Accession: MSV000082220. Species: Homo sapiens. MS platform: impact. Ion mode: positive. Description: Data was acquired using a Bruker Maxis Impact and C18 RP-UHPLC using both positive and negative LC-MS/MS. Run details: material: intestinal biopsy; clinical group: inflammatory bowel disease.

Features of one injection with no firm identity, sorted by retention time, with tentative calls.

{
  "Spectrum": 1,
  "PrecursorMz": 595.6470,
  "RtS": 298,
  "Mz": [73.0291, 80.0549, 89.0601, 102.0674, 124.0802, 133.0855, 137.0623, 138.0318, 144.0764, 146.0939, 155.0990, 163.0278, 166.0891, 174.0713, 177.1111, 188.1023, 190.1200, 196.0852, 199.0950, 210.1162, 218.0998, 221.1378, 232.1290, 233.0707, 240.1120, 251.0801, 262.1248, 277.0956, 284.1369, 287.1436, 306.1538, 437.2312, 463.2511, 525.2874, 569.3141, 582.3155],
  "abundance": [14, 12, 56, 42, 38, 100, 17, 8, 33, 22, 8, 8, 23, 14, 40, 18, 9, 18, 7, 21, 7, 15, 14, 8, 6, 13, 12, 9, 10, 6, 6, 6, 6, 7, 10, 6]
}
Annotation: Fragments with one fitting formula: 89.0601 C4H9O2+. Formula: undetermined. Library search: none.

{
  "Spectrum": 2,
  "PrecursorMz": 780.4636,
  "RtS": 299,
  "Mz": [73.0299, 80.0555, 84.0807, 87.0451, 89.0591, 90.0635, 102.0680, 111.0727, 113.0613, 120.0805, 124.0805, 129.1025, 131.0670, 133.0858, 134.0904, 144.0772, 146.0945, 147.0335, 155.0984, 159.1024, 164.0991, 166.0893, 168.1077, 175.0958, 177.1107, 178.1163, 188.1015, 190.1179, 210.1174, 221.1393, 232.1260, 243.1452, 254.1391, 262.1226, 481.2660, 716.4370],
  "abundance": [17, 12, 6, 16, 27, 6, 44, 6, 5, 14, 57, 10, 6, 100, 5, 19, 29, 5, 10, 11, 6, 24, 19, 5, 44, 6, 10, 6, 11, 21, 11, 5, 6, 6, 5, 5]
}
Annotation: Fragments with one fitting formula: 129.1025 C6H13N2O+, 120.0805 C8H10N+, 89.0591 C4H9O2+, 84.0807 C5H10N+. Formula: undetermined. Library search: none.

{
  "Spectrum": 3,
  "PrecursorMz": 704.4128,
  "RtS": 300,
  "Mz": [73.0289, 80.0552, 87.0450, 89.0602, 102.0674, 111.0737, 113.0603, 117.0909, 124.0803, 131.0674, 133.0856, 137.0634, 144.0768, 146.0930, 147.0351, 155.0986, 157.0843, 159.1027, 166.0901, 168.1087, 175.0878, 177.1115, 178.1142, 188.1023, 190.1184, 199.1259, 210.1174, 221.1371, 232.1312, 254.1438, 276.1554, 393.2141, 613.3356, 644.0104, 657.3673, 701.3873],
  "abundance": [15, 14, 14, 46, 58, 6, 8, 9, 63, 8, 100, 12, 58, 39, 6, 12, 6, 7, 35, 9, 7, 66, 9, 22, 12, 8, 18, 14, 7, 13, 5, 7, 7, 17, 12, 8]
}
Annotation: Fragments with one fitting formula: 117.0909 C6H13O2+, 73.0289 C3H5O2+. Formula: undetermined. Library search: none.

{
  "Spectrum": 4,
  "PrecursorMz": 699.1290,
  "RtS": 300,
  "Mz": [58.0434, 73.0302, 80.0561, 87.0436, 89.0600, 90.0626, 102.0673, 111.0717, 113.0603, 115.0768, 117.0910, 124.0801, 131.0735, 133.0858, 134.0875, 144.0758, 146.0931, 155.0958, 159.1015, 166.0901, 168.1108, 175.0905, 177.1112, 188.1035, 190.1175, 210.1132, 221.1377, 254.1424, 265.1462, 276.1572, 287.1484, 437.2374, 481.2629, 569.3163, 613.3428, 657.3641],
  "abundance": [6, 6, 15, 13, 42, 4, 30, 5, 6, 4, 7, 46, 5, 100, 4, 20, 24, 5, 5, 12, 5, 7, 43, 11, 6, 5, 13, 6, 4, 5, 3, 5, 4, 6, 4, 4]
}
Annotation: Fragments with one fitting formula: 159.1015 C8H15O3+, 117.0910 C6H13O2+, 89.0600 C4H9O2+, 87.0436 C4H7O2+. Formula: undetermined. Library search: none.

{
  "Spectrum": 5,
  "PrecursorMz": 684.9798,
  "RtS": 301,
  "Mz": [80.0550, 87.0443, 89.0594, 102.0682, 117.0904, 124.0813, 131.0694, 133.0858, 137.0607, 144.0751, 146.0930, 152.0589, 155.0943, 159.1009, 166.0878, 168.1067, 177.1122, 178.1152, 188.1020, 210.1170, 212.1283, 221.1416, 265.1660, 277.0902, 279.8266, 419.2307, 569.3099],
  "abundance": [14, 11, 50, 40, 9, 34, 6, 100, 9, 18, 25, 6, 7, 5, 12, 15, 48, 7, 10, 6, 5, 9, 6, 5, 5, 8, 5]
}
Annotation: Fragments with one fitting formula: 89.0594 C4H9O2+, 87.0443 C4H7O2+. Formula: undetermined. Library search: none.

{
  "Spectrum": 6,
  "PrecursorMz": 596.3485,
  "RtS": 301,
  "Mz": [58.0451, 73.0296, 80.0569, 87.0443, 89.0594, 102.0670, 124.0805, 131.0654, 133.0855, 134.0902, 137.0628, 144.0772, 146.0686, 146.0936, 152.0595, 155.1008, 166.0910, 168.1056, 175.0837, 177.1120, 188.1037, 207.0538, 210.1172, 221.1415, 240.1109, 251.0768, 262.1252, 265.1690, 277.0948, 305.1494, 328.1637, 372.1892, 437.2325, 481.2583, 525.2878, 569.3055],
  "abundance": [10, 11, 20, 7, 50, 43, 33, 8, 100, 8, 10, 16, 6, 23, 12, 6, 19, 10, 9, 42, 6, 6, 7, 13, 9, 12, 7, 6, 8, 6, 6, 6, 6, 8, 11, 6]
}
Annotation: Fragments with one fitting formula: 89.0594 C4H9O2+, 87.0443 C4H7O2+. Formula: undetermined. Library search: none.

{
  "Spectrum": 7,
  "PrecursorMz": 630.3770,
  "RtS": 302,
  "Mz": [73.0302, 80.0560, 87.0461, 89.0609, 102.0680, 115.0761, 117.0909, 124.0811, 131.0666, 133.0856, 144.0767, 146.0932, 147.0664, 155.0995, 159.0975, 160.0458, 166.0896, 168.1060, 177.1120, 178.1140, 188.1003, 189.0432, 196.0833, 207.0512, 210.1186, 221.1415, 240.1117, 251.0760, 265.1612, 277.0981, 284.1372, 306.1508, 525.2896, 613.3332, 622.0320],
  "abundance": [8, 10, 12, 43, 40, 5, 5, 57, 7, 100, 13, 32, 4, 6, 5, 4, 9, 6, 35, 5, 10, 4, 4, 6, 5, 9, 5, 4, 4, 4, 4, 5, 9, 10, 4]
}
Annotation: Fragments with one fitting formula: 117.0909 C6H13O2+. Formula: undetermined. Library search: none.

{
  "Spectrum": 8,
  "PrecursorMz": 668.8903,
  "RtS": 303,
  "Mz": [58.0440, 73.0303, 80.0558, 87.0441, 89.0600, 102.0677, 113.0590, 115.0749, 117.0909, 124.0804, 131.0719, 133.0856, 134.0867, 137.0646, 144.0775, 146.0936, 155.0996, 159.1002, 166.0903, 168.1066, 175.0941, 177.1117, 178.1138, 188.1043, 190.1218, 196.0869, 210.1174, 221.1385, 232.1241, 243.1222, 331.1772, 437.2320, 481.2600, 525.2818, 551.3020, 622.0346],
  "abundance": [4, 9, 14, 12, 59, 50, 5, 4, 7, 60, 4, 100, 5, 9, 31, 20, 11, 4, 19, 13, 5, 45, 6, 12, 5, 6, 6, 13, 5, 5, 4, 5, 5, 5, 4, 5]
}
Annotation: Fragments with one fitting formula: 117.0909 C6H13O2+, 89.0600 C4H9O2+, 87.0441 C4H7O2+. Formula: undetermined. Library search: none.

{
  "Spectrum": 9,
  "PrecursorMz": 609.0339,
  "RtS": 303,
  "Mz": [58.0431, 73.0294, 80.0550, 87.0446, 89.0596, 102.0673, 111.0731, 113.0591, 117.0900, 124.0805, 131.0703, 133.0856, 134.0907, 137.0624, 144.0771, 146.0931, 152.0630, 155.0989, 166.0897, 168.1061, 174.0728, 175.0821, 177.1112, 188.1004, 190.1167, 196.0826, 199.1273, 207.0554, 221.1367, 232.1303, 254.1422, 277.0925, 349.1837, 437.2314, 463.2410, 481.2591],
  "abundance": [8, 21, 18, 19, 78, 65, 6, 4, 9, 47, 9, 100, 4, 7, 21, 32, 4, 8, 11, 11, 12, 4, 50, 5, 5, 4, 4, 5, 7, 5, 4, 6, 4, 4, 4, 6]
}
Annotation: Fragments with one fitting formula: 89.0596 C4H9O2+. Formula: undetermined. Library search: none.

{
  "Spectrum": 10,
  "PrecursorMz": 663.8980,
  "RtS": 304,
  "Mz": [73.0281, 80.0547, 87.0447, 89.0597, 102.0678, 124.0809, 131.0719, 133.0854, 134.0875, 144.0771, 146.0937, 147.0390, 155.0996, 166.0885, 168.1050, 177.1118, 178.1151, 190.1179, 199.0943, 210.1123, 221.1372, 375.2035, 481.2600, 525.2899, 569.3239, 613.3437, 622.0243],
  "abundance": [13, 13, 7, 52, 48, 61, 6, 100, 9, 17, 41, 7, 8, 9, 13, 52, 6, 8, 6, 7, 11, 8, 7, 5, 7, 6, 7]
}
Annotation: Fragments with one fitting formula: 89.0597 C4H9O2+, 73.0281 C3H5O2+. Formula: undetermined. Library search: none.

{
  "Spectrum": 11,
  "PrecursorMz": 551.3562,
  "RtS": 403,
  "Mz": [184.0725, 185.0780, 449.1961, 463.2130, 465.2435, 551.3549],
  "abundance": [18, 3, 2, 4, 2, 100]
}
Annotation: Ranked ion formulas (unconfirmed): C29H52NaO8+ 0.09. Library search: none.

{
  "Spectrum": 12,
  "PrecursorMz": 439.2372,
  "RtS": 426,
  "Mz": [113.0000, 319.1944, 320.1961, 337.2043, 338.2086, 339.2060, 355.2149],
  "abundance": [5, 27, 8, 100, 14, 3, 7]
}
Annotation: Ranked ion formulas (unconfirmed): C20H41O6P2+ 0.22; C21H35N4O4S+ 0.17. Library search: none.
